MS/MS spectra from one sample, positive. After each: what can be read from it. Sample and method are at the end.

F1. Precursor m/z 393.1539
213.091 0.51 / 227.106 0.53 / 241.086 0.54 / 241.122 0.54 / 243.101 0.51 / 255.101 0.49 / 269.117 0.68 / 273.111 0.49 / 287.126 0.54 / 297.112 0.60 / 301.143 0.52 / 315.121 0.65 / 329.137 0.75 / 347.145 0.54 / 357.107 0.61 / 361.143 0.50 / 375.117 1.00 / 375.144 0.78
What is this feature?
Tentative composition C20H25O8+. RT = 247 s

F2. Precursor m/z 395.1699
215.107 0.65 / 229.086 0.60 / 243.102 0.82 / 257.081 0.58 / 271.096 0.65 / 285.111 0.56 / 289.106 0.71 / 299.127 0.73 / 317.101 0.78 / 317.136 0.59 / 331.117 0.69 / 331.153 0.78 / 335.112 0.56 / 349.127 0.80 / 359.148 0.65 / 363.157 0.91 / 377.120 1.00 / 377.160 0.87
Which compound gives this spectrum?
Composition C20H27O8+; not identified further. This scan alone may not settle the call. RT = 248 s

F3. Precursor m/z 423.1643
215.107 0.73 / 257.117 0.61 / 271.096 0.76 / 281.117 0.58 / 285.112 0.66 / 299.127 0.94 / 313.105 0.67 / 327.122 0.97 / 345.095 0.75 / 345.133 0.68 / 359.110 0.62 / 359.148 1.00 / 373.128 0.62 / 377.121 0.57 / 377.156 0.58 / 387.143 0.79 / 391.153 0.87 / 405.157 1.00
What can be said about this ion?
C21H27O9+; most likely C21H26O9 as [M+H]+. No structure assigned. RT = 249 s

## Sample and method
Source given for the study: environmental samples
Acquired on: QExactive+
Study design: Interlaboratory ring trial of non-targeted LC-MS/MS of dissolved organic matter (DOM). Seawater DOM extract was mixed with different amounts of Synechococcus algal extract and spiked with standards, and this data set comes from one laboratory. The design supports comparing sample types with differing algal extract proportions.
Sample metadata: treatment: DOM plus medium algal extract (15 ug); material: seawater DOM extract (SPE PPL) mixed with algal extract
Title: DOM LCMS Interlab Ring Trial - Lab 9
